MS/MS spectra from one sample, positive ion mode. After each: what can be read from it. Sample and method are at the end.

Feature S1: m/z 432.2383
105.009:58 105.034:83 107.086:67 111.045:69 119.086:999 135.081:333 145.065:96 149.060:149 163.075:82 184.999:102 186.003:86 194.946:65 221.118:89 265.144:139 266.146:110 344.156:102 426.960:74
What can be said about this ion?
Fragments: 265.144 C15H21O4+, 221.118 C13H17O3+, 149.060 C9H9O2+, 145.065 C10H9O+, 135.081 C9H11O+, 119.086 C9H11+. Ion formula probably C24H34NO6+. tR 4.7 min.

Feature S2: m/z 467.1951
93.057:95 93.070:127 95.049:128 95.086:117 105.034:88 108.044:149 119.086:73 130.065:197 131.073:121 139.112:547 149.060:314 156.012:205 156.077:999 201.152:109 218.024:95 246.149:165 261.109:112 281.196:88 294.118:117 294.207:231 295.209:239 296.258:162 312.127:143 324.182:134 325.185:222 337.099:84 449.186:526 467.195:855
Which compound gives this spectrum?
Losses from the precursor: H2O to 449.186. Low-mass fragments fit 156.077 C6H10N3O2+, 139.112 C9H15O+, 130.065 C9H8N+, 119.086 C9H11+, 108.044 C6H6NO+, 95.086 C7H11+, 95.049 C6H7O+, 93.070 C7H9+. Often a marker: 130.065 (indole methylene); isomers are possible. tR 4.4 min.

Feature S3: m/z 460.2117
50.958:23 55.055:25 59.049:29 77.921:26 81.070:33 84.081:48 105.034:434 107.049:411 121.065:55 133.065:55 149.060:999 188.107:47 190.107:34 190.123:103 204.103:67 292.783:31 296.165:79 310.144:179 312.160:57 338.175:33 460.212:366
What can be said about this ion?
Peaks explained: 149.060 C9H9O2+, 105.034 C7H5O+. Ion formula probably C28H30NO5+. tR 4.3 min.

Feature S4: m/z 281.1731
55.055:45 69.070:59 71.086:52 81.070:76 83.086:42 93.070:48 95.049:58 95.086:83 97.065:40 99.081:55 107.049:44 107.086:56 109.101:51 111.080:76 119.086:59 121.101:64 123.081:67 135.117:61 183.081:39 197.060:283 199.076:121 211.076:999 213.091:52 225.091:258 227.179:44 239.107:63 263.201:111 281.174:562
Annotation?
Ion formula probably C16H25O4+. Much of the strong signal is not assigned to this ion. tR 4.1 min.

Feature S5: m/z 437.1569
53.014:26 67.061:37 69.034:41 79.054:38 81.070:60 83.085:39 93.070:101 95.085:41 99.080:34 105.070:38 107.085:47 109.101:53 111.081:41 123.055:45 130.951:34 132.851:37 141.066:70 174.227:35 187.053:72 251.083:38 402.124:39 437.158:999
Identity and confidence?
Ion formula probably C23H26NaO7+. tR 4.3 min.

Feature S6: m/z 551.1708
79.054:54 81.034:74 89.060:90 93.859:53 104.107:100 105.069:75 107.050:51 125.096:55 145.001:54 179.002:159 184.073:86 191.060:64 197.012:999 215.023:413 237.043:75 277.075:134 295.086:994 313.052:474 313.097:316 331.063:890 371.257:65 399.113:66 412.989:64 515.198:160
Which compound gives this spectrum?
Low-mass fragments fit 125.096 C8H13O+, 104.107 C5H14NO+, 89.060 C4H9O2+, 81.034 C5H5O+, 79.054 C6H7+. tR 3.8 min.

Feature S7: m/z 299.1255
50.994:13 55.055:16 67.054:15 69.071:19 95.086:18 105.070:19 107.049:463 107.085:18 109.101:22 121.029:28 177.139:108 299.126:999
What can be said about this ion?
Peaks explained: 121.029 C7H5O2+, 109.101 C8H13+, 107.049 C7H7O+, 105.070 C8H9+. Ion C16H20NaO4+, likely [M+Na]+ of C16H20O4; structure open. tR 4.2 min.

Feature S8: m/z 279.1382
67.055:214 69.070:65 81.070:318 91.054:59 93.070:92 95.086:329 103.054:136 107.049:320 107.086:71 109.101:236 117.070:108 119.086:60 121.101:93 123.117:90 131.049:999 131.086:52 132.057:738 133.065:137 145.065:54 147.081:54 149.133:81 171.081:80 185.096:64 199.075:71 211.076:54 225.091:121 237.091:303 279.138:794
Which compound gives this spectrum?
Assigned ions: 237.091 C16H13O2+, 131.049 C9H7O+, 109.101 C8H13+, 107.049 C7H7O+, 95.086 C7H11+, 81.070 C6H9+. Ion formula probably C19H19O2+. tR 4.2 min.

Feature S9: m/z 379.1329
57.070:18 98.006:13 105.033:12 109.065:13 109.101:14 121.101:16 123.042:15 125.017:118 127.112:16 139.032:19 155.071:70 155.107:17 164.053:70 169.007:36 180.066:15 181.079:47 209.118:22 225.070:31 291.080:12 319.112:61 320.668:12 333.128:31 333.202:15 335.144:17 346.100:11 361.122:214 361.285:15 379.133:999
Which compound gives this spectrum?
Fragments: 361.122 C18H21N2O4S+, 319.112 C16H19N2O3S+, 181.079 C9H13N2S+, 164.053 C9H10NS+, 155.071 C8H11O3+, 125.017 C5H5N2S+. Ion C18H23N2O5S+, likely [M+H]+ of C18H22N2O5S; structure open. tR 3.9 min.

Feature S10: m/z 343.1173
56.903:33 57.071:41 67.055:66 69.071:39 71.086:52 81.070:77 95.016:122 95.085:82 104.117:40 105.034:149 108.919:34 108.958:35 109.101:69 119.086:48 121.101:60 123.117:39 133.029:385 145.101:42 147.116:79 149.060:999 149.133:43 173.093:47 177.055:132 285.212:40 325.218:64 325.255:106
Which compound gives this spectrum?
Assigned ions: 177.055 C10H9O3+, 149.060 C9H9O2+, 147.116 C11H15+, 133.029 C8H5O2+, 105.034 C7H5O+, 95.085 C7H11+. Ion C19H19O6+, likely [M+H]+ of C19H18O6; structure open. Class: Benzene and substituted derivatives. tR 4.6 min.
Ranked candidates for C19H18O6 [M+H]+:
2-[2-(2-oxo-2-phenylacetyl)oxyethoxy]ethyl benzoate, O=C(OCCOCCOC(=O)c1ccccc1)C(=O)c1ccccc1: 0.30
O=Cc1ccccc1C(=O)OCCOCCOC(=O)c1ccccc1 (in silico): 0.03
none of these: 0.67

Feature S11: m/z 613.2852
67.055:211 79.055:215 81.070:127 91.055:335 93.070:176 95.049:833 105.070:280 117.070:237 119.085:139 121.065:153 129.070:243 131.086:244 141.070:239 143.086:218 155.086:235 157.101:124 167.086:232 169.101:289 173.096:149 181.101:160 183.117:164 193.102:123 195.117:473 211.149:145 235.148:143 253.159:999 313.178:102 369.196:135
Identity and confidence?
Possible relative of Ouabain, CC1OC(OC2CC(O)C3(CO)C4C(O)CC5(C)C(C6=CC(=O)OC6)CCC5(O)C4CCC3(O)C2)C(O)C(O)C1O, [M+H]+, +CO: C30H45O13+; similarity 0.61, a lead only. Candidate ion formulas, none certain: C30H45O13+ (score 0.81, explains 100%). Top candidate: [M+H]+ of C30H44O13. Low-mass fragments fit 169.101 C13H13+, 141.070 C11H9+, 131.086 C10H11+, 129.070 C10H9+, 117.070 C9H9+, 105.070 C8H9+, 95.049 C6H7O+, 91.055 C7H7+. Often a marker: 91.055 (benzyl or tropylium); isomers are possible. tR 4.4 min.

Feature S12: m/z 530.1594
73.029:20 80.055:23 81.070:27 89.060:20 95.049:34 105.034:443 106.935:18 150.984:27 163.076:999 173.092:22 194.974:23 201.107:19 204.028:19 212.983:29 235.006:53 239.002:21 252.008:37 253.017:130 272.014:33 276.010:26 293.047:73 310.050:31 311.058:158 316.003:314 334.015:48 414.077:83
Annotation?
Candidate ion formulas, none certain: C25H28N3O8S+ (score 0.21, explains 97%). tR 3.8 min.

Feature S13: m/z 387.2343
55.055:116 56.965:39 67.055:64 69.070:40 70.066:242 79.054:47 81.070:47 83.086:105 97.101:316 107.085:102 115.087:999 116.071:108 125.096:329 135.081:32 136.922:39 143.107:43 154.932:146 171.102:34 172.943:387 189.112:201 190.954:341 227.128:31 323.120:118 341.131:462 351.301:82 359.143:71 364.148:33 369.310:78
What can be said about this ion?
Low-mass fragments fit 125.096 C8H13O+, 116.071 C5H10NO2+, 115.087 C5H11N2O+, 107.085 C8H11+, 97.101 C7H13+, 83.086 C6H11+, 70.066 C4H8N+, 55.055 C4H7+. Often a marker: 70.066 (proline immonium); isomers are possible. tR 4.6 min.

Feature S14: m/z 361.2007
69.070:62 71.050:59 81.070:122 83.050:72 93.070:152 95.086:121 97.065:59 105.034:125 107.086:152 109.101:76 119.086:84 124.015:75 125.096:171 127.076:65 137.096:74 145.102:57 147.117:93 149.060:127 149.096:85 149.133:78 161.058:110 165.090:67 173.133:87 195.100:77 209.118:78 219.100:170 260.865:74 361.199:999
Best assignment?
Fragments: 149.060 C9H9O2+, 125.096 C8H13O+, 107.086 C8H11+, 93.070 C7H9+. Ion formula probably C21H29O5+. tR 4.2 min.

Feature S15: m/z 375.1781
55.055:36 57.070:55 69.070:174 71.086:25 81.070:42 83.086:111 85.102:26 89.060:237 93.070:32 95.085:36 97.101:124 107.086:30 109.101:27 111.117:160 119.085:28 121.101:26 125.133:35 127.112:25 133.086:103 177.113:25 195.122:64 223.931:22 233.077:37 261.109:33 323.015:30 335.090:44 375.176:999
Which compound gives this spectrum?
Candidate ion formulas, none certain: C14H32O9P+ (score 0.25, explains 82%); C19H28NaO6+ (score 0.09, explains 82%). Low-mass fragments fit 111.117 C8H15+, 97.101 C7H13+, 89.060 C4H9O2+, 83.086 C6H11+, 81.070 C6H9+, 69.070 C5H9+, 57.070 C4H9+, 55.055 C4H7+. Often a marker: 89.060 (polyethylene glycol unit); isomers are possible. tR 4.5 min.

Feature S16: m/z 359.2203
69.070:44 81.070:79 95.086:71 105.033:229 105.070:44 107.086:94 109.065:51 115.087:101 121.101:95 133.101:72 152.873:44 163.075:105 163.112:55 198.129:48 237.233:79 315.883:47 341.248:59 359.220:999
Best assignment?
Ion formula probably C20H32NaO4+. The call may need more than this one scan. tR 4.7 min.
Ranked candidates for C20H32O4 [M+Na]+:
Prostaglandin A1, CCCCCC(O)C=CC1C=CC(=O)C1CCCCCCC(=O)O: 0.20
none of these: 0.80

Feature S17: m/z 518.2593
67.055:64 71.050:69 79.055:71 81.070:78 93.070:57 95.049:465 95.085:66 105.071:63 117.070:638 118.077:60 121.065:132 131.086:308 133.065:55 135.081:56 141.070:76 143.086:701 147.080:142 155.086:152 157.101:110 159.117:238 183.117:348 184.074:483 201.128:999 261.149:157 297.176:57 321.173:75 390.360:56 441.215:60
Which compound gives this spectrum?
Candidate ion formulas, none certain: C24H40NO11+ (score 0.87, explains 100%). Low-mass fragments fit 159.117 C12H15+, 157.101 C12H13+, 155.086 C12H11+, 143.086 C11H11+, 131.086 C10H11+, 121.065 C8H9O+, 117.070 C9H9+, 95.049 C6H7O+. tR 4.1 min.

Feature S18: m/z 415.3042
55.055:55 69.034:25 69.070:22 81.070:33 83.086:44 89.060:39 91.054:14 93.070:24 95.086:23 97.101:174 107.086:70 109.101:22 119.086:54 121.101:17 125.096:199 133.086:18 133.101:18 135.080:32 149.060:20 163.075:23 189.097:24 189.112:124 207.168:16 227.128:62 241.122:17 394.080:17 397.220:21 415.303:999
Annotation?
Candidate ion formulas, none certain: C23H43O6+ (score 0.43, explains 93%). Low-mass fragments fit 125.096 C8H13O+, 119.086 C9H11+, 107.086 C8H11+, 97.101 C7H13+, 89.060 C4H9O2+, 83.086 C6H11+, 81.070 C6H9+, 55.055 C4H7+. Often a marker: 89.060 (polyethylene glycol unit); isomers are possible. tR 4.5 min.

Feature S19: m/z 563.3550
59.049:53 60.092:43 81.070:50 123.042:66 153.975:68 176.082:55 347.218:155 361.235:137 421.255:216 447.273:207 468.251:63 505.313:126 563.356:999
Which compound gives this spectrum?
Ion formula probably C30H52NaO8+. This scan alone may not settle the call. tR 4.6 min.

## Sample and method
Sample origin: Homo sapiens
Acquired on: Q Exactive
Preparation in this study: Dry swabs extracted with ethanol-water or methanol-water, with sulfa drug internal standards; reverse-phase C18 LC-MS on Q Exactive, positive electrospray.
Run details: material: saliva swab; clinical group: Staphylococcus aureus device infection; extract: methanol-water (4:1); time: day 2; method: C18 reverse phase, positive ESI, Q Exactive; treatment: bacteriophage therapy with antibiotics
Study: Bacteriophage
Tags: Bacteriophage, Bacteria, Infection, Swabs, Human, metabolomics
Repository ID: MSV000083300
